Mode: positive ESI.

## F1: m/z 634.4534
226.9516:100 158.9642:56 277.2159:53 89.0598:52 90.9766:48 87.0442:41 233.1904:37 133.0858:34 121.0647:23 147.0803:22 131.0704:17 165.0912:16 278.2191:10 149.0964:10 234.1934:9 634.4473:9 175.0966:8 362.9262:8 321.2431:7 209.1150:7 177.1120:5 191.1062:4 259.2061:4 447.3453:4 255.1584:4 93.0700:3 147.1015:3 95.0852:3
C33H64NO10+; most likely C33H60O10 as [M+NH4]+. No structure assigned. Estimated probability 0.95. RT = 10.5 min

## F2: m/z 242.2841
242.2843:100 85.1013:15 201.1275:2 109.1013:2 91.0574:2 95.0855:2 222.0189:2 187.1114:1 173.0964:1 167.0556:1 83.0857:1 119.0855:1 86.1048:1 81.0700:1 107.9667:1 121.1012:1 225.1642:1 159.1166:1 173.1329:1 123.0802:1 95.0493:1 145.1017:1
Ion formula C16H36N+; adduct and structure open. This scan alone may not settle the call. Estimated probability 0.96. RT = 10.5 min

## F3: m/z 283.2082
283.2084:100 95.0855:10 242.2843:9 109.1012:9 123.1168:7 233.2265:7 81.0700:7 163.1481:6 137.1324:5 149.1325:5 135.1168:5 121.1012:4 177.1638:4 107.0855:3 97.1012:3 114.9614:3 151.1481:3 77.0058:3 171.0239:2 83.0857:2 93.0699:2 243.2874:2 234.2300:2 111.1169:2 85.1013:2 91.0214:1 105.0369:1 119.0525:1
Ion formula probably C17H31OS+. Estimated probability 0.61. RT = 10.5 min

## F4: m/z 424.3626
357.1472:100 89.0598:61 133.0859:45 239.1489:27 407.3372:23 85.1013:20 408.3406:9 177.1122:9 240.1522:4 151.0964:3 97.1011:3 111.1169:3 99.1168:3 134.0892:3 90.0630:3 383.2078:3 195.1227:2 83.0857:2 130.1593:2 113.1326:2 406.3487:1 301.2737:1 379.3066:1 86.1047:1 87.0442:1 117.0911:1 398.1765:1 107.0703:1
Ion formula C22H50NO6+; adduct and structure open. Class: Organooxygen compounds. Estimated probability 0.99. RT = 10.6 min

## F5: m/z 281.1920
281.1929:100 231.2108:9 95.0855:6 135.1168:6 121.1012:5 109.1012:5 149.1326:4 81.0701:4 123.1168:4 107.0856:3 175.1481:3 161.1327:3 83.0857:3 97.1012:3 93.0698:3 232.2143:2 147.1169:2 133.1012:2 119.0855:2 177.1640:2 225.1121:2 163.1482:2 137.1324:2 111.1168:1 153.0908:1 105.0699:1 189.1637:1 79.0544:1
Formula candidates: C17H29OS+, score 0.08. Low-mass fragments fit 149.1326 C11H17+, 135.1168 C10H15+, 121.1012 C9H13+, 109.1012 C8H13+, 95.0855 C7H11+. RT = 10.3 min

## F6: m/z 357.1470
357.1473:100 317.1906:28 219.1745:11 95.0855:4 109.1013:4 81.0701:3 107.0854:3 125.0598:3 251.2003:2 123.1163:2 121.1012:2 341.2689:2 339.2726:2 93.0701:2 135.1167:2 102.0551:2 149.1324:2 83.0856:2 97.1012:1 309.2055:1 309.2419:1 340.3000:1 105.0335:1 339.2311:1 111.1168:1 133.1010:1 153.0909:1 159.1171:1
Low-mass fragments fit 123.1163 C9H15+, 109.1013 C8H13+, 107.0854 C8H11+, 95.0855 C7H11+, 81.0701 C6H9+. RT = 10.7 min

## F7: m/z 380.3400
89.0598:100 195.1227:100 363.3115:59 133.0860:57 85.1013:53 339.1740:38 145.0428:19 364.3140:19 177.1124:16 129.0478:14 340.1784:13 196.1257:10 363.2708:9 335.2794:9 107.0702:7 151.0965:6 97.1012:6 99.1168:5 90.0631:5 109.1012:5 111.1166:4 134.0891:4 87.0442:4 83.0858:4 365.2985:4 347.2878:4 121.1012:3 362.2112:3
Low-mass fragments fit 107.0702 C4H11O3+, 99.1168 C7H15+, 97.1012 C7H13+, 89.0598 C4H9O2+, 85.1013 C6H13+. RT = 10.6 min

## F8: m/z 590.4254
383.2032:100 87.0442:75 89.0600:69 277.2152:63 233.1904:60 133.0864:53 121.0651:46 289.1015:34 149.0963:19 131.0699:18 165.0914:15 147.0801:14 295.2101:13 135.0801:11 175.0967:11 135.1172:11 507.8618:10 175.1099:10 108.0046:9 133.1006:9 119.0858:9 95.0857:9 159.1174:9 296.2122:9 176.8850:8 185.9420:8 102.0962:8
Ion formula probably C31H60NO9+. Estimated probability 0.57. RT = 10.5 min.
Structure candidates for C31H56O9 [M+NH4]+, most likely first: CCCCCCCCCc1ccc(OCCOCCOCCOCCOCCOCCOCCOCCO)cc1, p=0.20 | none of these, p=0.80

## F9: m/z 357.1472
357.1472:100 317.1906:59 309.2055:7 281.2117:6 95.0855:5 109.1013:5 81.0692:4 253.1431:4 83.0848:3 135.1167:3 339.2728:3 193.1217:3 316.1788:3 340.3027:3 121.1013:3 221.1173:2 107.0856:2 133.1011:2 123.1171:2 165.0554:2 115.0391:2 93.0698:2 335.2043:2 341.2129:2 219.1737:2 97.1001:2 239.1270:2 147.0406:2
Low-mass fragments fit 109.1013 C8H13+, 95.0855 C7H11+, 83.0848 C6H11+, 81.0692 C6H9+. RT = 10.6 min

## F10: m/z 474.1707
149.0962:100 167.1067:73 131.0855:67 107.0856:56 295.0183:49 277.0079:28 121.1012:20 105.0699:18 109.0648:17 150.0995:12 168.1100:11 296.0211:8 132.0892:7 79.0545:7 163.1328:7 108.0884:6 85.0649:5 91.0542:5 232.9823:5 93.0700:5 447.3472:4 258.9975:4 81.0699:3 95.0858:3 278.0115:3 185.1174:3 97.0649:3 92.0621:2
Low-mass fragments fit 131.0855 C10H11+, 121.1012 C9H13+, 107.0856 C8H11+, 105.0699 C8H9+, 79.0545 C6H7+. RT = 10.4 min

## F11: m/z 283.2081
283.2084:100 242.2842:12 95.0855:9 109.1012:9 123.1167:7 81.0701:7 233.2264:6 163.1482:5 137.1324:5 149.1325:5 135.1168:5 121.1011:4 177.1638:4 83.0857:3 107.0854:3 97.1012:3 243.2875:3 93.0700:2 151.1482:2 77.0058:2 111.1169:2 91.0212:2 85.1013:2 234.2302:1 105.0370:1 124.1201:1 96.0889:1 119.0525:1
Ion formula probably C17H31OS+. Estimated probability 0.61. RT = 10.5 min

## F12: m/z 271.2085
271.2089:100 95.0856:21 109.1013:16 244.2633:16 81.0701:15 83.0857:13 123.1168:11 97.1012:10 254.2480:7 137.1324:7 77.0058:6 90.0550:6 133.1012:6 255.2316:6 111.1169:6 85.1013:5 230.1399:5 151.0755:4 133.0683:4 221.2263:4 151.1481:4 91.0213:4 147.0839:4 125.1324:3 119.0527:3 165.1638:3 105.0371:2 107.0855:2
C16H31OS+; most likely C16H30OS as [M+H]+. No structure assigned. Estimated probability 0.85. RT = 10.6 min

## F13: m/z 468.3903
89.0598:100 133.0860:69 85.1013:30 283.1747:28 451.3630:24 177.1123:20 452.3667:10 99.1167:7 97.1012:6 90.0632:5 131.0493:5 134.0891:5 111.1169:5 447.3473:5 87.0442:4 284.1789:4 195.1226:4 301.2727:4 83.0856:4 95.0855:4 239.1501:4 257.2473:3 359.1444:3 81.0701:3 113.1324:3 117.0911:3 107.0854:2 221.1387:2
C24H54NO7+; most likely C24H50O7 as [M+NH4]+. No structure assigned. Class: Organooxygen compounds. Estimated probability 0.80. RT = 10.6 min.
Structure candidates for C24H50O7 [M+NH4]+, most likely first: Hexaethylene glycol monododecyl ether, CCCCCCCCCCCCOCCOCCOCCOCCOCCOCCO, p=0.38 | CCCCCCCCCCC(C)OCCOCCOCCOCCOCCOCCO (in silico), p=0.05 | none of these, p=0.57

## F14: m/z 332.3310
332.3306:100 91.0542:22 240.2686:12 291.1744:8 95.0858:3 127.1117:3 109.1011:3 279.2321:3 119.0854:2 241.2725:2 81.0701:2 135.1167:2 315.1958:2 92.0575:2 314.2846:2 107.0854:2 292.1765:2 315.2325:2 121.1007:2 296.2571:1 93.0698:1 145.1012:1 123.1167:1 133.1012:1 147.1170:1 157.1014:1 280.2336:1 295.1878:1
Tentatively Benzyl-dimethyl-tetradecylammonium, CCCCCCCCCCCCCC[N+](C)(C)Cc1ccccc1 or a related isomer (C23H42N, [M]+). Class: Benzene and substituted derivatives. Estimated probability 0.56. RT = 10.4 min.
Structure candidates for C23H42N [M]+, most likely first: Benzyl-dimethyl-tetradecylammonium, CCCCCCCCCCCCCC[N+](C)(C)Cc1ccccc1, p=0.56 | none of these, p=0.44

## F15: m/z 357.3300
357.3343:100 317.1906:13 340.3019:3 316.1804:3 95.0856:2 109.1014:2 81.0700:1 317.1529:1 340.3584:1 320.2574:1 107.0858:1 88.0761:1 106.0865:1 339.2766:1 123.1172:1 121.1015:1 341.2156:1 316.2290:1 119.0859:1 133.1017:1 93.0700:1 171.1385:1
Low-mass fragments fit 109.1014 C8H13+, 107.0858 C8H11+, 95.0856 C7H11+, 88.0761 C4H10NO+, 81.0700 C6H9+. RT = 10.3 min

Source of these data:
Source given for the study: environmental samples
MS platform: Q Exactive
Preparation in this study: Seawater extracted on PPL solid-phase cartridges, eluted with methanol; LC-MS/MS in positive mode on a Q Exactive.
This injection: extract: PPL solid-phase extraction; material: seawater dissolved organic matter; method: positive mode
Study: Marine DOM Hawaii K-Bay Survey
